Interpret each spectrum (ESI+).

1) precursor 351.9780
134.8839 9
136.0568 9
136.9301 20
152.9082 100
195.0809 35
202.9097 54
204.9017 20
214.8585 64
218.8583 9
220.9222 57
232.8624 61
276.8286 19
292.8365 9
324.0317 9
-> Likely inorganic or metal-containing ion. Elutes at 292 s.

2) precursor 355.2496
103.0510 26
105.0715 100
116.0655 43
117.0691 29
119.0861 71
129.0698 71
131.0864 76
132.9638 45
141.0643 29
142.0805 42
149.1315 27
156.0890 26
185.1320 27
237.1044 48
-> Best ion formula, uncertain: C20H35O5+. A better scan would help confirm this. Much of the strong signal is not assigned to this ion. Elutes at 1794 s.

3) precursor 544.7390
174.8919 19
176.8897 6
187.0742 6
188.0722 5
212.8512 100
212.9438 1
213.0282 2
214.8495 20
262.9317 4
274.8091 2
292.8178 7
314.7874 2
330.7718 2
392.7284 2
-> Likely inorganic or metal-containing ion. Elutes at 147 s.

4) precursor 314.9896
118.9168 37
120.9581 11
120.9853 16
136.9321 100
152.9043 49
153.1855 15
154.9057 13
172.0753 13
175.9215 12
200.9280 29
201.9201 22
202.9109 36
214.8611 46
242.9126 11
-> Likely inorganic or metal-containing ion. Elutes at 161 s.

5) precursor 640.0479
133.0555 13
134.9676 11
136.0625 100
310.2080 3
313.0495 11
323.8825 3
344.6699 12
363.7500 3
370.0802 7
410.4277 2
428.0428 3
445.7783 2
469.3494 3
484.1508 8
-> C15H25N5O17P3+; most likely C15H24N5O17P3 as [M+H]+. No structure assigned. Class: Purine nucleotides. Elutes at 809 s.
Structure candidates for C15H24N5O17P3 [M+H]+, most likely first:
  6% ADP-ribose 2'-phosphate, Nc1ncnc2c1ncn2C1OC(COP(=O)(O)OP(=O)(O)OC2OC(CO)C(O)C2O)C(O)C1OP(=O)(O)O
  4% ADP-ribose 1''-phosphate, Nc1ncnc2c1ncn2C1OC(COP(=O)(O)OP(=O)(O)OCC2OC(OP(=O)(O)O)C(O)C2O)C(O)C1O
  4% Nc1ncnc2c1ncn2C1OC(COP(=O)(O)OP(=O)(O)OCC(O)C(O)C(O)C=O)C(O)C1OP(=O)(O)O
  3% Nc1ncnc2c1ncn2C1OC(COP(=O)(O)OP(=O)(O)OCC2OC(O)C(O)C2O)C(O)C1OP(=O)(O)O
  83% something else
Peak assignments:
  136.0625 = C5H6N5+

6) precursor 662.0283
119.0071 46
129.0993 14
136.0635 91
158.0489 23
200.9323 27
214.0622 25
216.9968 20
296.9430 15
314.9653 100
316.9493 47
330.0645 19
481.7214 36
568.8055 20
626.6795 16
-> Best ion formula, uncertain: C15H24N5NaO17P3+. Elutes at 255 s.
Structure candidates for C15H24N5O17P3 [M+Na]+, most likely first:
  15% ADP-ribose 2'-phosphate, Nc1ncnc2c1ncn2C1OC(COP(=O)(O)OP(=O)(O)OC2OC(CO)C(O)C2O)C(O)C1OP(=O)(O)O
  10% ADP-ribose 1''-phosphate, Nc1ncnc2c1ncn2C1OC(COP(=O)(O)OP(=O)(O)OCC2OC(OP(=O)(O)O)C(O)C2O)C(O)C1O
  7% Nc1ncnc2c1ncn2C1OC(COP(=O)(O)OP(=O)(O)OCC2OC(O)C(O)C2O)C(O)C1OP(=O)(O)O
  4% Nc1ncnc2c1ncn2C1OC(COP(=O)(O)OP(=O)(O)OP(=O)(O)OCC2OC(O)C(O)C2O)C(O)C1O
  4% Nc1ncnc2c1ncn2C1OC(COP(=O)(O)OP(=O)(O)O)C(O)C1OP(=O)(O)OCC1OC(O)C(O)C1O
  60% something else
Peak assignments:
  296.9430 = C4H3N4O8P2+

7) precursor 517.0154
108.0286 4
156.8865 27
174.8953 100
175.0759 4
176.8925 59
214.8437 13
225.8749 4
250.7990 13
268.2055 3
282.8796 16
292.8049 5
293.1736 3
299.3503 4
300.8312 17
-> Likely inorganic or metal-containing ion. Elutes at 141 s.

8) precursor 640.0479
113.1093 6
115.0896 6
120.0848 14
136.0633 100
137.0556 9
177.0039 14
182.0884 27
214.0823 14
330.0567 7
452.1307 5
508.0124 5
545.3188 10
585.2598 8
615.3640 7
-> C15H25N5O17P3+; most likely C15H24N5O17P3 as [M+H]+. No structure assigned. Class: Purine nucleotides. Elutes at 896 s.
Structure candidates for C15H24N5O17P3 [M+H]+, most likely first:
  19% Nc1ncnc2c1ncn2C1OC(COP(=O)(O)OP(=O)(O)OCC(O)C(O)C(O)C=O)C(O)C1OP(=O)(O)O
  4% ADP-ribose 2'-phosphate, Nc1ncnc2c1ncn2C1OC(COP(=O)(O)OP(=O)(O)OC2OC(CO)C(O)C2O)C(O)C1OP(=O)(O)O
  4% ADP-ribose 1''-phosphate, Nc1ncnc2c1ncn2C1OC(COP(=O)(O)OP(=O)(O)OCC2OC(OP(=O)(O)O)C(O)C2O)C(O)C1O
  73% something else
Peak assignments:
  214.0823 = C8H12N3O4+
  177.0039 = C5H5O7+
  137.0556 = C3H9N2O4+

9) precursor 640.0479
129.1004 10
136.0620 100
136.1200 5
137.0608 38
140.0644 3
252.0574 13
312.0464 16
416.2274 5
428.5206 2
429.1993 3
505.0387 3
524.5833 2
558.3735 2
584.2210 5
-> Best ion formula, uncertain: C15H25N5O17P3+. Elutes at 781 s.
Structure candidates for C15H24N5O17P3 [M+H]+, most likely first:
  5% ADP-ribose 2'-phosphate, Nc1ncnc2c1ncn2C1OC(COP(=O)(O)OP(=O)(O)OC2OC(CO)C(O)C2O)C(O)C1OP(=O)(O)O
  4% ADP-ribose 1''-phosphate, Nc1ncnc2c1ncn2C1OC(COP(=O)(O)OP(=O)(O)OCC2OC(OP(=O)(O)O)C(O)C2O)C(O)C1O
  3% Nc1ncnc2c1ncn2C1OC(COP(=O)(O)OP(=O)(O)OCC2OC(O)C(O)C2O)C(O)C1OP(=O)(O)O
  88% something else
Peak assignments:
  137.0608 = C8H9O2+
  136.0620 = C5H6N5+

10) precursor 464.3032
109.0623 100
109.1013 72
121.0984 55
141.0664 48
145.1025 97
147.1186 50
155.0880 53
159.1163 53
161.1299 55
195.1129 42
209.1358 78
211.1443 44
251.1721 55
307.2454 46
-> Best ion formula, uncertain: C26H42NO6+. A better scan would help confirm this. Much of the strong signal is not assigned to this ion. Elutes at 1461 s.

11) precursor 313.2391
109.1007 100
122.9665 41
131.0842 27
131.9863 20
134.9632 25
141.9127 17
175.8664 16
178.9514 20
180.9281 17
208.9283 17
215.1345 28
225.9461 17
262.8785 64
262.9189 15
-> Best ion formula, uncertain: C18H33O4+. A better scan would help confirm this. Much of the strong signal is not assigned to this ion. Elutes at 1371 s.

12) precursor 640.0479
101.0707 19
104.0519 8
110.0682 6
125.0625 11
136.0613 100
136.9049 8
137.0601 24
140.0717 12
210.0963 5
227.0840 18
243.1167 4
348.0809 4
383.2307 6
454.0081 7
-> Best ion formula, uncertain: C15H25N5O17P3+. Elutes at 860 s.
Structure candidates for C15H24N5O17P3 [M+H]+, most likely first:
  6% ADP-ribose 1''-phosphate, Nc1ncnc2c1ncn2C1OC(COP(=O)(O)OP(=O)(O)OCC2OC(OP(=O)(O)O)C(O)C2O)C(O)C1O
  4% ADP-ribose 2'-phosphate, Nc1ncnc2c1ncn2C1OC(COP(=O)(O)OP(=O)(O)OC2OC(CO)C(O)C2O)C(O)C1OP(=O)(O)O
  90% something else
Peak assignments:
  140.0717 = C7H10NO2+
  101.0707 = C4H9N2O+

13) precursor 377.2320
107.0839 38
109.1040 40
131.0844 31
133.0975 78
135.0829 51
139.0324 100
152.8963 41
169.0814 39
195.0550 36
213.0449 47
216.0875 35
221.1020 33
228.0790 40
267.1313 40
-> Best ion formula, uncertain: C20H34NaO5+. Another ion of the same compound would help confirm this. Much of the strong signal is not assigned to this ion. Elutes at 1618 s.

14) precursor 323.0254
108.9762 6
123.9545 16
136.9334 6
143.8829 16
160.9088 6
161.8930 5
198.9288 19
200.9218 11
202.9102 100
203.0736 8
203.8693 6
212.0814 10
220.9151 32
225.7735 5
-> Likely inorganic or metal-containing ion. Elutes at 295 s.

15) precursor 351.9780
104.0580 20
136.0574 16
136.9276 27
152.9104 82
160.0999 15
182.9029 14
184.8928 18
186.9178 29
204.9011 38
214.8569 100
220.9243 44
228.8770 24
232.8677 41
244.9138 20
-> Likely inorganic or metal-containing ion. Elutes at 325 s.

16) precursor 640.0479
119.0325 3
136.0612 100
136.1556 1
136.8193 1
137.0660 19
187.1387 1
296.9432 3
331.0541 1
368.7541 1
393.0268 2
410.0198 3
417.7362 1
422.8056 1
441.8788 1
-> [M+H]+ of C15H24N5O17P3; a weak lead is Nc1ncnc2c1ncn2C1OC(COP(=O)(O)OP(=O)(O)OCC(O)C(O)C(O)C=O)C(O)C1OP(=O)(O)O or something close to it. Elutes at 421 s.
Structure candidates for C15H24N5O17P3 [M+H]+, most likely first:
  7% Nc1ncnc2c1ncn2C1OC(COP(=O)(O)OP(=O)(O)OCC(O)C(O)C(O)C=O)C(O)C1OP(=O)(O)O
  5% Nc1ncnc2c1ncn2C1OC(COP(=O)(O)OP(=O)(O)OCC2OC(O)C(O)C2O)C(O)C1OP(=O)(O)O
  3% ADP-ribose 2'-phosphate, Nc1ncnc2c1ncn2C1OC(COP(=O)(O)OP(=O)(O)OC2OC(CO)C(O)C2O)C(O)C1OP(=O)(O)O
  85% something else
Peak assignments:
  136.0612 = C4H10NO4+

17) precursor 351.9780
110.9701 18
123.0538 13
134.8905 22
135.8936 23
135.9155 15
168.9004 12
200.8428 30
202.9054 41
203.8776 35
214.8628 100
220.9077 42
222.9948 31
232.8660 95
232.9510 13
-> Likely inorganic or metal-containing ion. Elutes at 352 s.

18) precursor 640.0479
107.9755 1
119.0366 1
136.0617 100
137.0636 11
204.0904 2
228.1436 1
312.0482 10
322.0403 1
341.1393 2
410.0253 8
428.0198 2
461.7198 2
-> [M+H]+ of C15H24N5O17P3; a weak lead is Nc1ncnc2c1ncn2C1OC(COP(=O)(O)OP(=O)(O)OCC(O)C(O)C(O)C=O)C(O)C1OP(=O)(O)O or something close to it. Elutes at 521 s.
Structure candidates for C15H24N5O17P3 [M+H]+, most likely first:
  7% Nc1ncnc2c1ncn2C1OC(COP(=O)(O)OP(=O)(O)OCC(O)C(O)C(O)C=O)C(O)C1OP(=O)(O)O
  5% Nc1ncnc2c1ncn2C1OC(COP(=O)(O)OP(=O)(O)OCC2OC(O)C(O)C2O)C(O)C1OP(=O)(O)O
  3% ADP-ribose 2'-phosphate, Nc1ncnc2c1ncn2C1OC(COP(=O)(O)OP(=O)(O)OC2OC(CO)C(O)C2O)C(O)C1OP(=O)(O)O
  85% something else

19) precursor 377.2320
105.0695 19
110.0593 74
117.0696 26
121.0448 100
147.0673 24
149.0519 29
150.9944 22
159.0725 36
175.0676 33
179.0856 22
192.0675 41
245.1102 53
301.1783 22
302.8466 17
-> Best ion formula, uncertain: C20H34NaO5+. Another ion of the same compound would help confirm this. Much of the strong signal is not assigned to this ion. Elutes at 1688 s.

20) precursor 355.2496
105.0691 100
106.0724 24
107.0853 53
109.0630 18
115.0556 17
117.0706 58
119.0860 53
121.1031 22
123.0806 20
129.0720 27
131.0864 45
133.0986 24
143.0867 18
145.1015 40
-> The ion is C20H35O5+. Elutes at 1727 s.

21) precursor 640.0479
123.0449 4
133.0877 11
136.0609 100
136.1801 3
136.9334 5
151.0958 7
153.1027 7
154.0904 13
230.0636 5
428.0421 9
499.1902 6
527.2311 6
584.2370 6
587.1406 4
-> Best ion formula, uncertain: C15H25N5O17P3+. Elutes at 941 s.
Structure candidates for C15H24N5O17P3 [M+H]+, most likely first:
  13% ADP-ribose 2'-phosphate, Nc1ncnc2c1ncn2C1OC(COP(=O)(O)OP(=O)(O)OC2OC(CO)C(O)C2O)C(O)C1OP(=O)(O)O
  8% Nc1ncnc2c1ncn2C1OC(COP(=O)(O)OP(=O)(O)OCC2OC(O)C(O)C2O)C(O)C1OP(=O)(O)O
  7% ADP-ribose 1''-phosphate, Nc1ncnc2c1ncn2C1OC(COP(=O)(O)OP(=O)(O)OCC2OC(OP(=O)(O)O)C(O)C2O)C(O)C1O
  5% Nc1ncnc2c1ncn2C1OC(COP(=O)(O)OP(=O)(O)OCC(O)C(O)C(O)C=O)C(O)C1OP(=O)(O)O
  67% something else
Peak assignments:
  230.0636 = C4H12N3O8+
  153.1027 = C8H13N2O+
  136.0609 = C4H10NO4+
  123.0449 = C7H7O2+

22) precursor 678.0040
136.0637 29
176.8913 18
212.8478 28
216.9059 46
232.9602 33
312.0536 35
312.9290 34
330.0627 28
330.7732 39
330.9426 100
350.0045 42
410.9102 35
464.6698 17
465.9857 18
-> Best ion formula, uncertain: C15H24KN5O17P3+. Elutes at 158 s.

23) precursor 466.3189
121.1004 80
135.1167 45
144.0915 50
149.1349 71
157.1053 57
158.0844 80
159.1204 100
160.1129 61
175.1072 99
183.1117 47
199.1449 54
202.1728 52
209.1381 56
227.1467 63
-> The ion is C26H44NO6+. A better scan would help confirm this. Much of the strong signal is not assigned to this ion. Elutes at 1945 s.

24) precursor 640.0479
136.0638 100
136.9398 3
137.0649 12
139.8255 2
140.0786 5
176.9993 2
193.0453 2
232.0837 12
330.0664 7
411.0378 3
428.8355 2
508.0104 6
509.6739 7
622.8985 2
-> [M+H]+ of C15H24N5O17P3; a weak lead is Nc1ncnc2c1ncn2C1OC(COP(=O)(O)OP(=O)(O)OCC(O)C(O)C(O)C=O)C(O)C1OP(=O)(O)O or something close to it. Elutes at 673 s.
Structure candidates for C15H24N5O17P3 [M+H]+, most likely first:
  6% Nc1ncnc2c1ncn2C1OC(COP(=O)(O)OP(=O)(O)OCC(O)C(O)C(O)C=O)C(O)C1OP(=O)(O)O
  5% Nc1ncnc2c1ncn2C1OC(COP(=O)(O)OP(=O)(O)OCC2OC(O)C(O)C2O)C(O)C1OP(=O)(O)O
  3% ADP-ribose 2'-phosphate, Nc1ncnc2c1ncn2C1OC(COP(=O)(O)OP(=O)(O)OC2OC(CO)C(O)C2O)C(O)C1OP(=O)(O)O
  86% something else
Peak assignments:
  232.0837 = C10H10N5O2+

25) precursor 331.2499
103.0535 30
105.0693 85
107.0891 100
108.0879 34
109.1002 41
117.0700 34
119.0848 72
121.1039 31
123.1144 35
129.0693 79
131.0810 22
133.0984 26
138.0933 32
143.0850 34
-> Best ion formula, uncertain: C18H35O5+. A better scan would help confirm this. Much of the strong signal is not assigned to this ion. Elutes at 1530 s.

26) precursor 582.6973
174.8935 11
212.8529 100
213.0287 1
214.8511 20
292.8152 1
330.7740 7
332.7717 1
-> Likely inorganic or metal-containing ion. Elutes at 131 s.

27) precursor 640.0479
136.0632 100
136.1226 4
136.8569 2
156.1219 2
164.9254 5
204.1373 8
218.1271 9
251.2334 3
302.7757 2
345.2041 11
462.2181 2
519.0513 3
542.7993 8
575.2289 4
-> [M+H]+ of C15H24N5O17P3; a weak lead is Nc1ncnc2c1ncn2C1OC(COP(=O)(O)OP(=O)(O)OCC(O)C(O)C(O)C=O)C(O)C1OP(=O)(O)O or something close to it. A better scan would help confirm this. Elutes at 724 s.
Structure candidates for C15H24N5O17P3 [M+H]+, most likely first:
  11% Nc1ncnc2c1ncn2C1OC(COP(=O)(O)OP(=O)(O)OCC(O)C(O)C(O)C=O)C(O)C1OP(=O)(O)O
  4% Nc1ncnc2c1ncn2C1OC(COP(=O)(O)OP(=O)(O)OCC2OC(O)C(O)C2O)C(O)C1OP(=O)(O)O
  3% ADP-ribose 2'-phosphate, Nc1ncnc2c1ncn2C1OC(COP(=O)(O)OP(=O)(O)OC2OC(CO)C(O)C2O)C(O)C1OP(=O)(O)O
  82% something else

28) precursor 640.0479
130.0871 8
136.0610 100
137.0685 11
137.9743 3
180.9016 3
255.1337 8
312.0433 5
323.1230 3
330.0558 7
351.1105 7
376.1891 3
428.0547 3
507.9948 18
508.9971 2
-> Best ion formula, uncertain: C15H25N5O17P3+. A better scan would help confirm this. Elutes at 587 s.
Structure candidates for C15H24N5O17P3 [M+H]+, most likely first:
  24% Nc1ncnc2c1ncn2C1OC(COP(=O)(O)OP(=O)(O)OCC(O)C(O)C(O)C=O)C(O)C1OP(=O)(O)O
  6% ADP-ribose 2'-phosphate, Nc1ncnc2c1ncn2C1OC(COP(=O)(O)OP(=O)(O)OC2OC(CO)C(O)C2O)C(O)C1OP(=O)(O)O
  6% Nc1ncnc2c1ncn2C1OC(COP(=O)(O)OP(=O)(O)OCC2OC(O)C(O)C2O)C(O)C1OP(=O)(O)O
  64% something else
Peak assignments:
  330.0558 = C4H17N3O12P+
  312.0433 = C6H10N5O10+
  136.0610 = C4H10NO4+
  130.0871 = C6H12NO2+

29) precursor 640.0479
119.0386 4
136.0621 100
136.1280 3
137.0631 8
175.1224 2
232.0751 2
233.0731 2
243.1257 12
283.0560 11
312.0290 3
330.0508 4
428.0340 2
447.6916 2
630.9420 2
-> Best ion formula, uncertain: C15H25N5O17P3+. A better scan would help confirm this. Elutes at 612 s.
Peak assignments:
  136.0621 = C5H6N5+

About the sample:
Acquired on: 6530 QTOF
Run type: blank
Project: sildenafil 5 species in vitro 4 hours data.
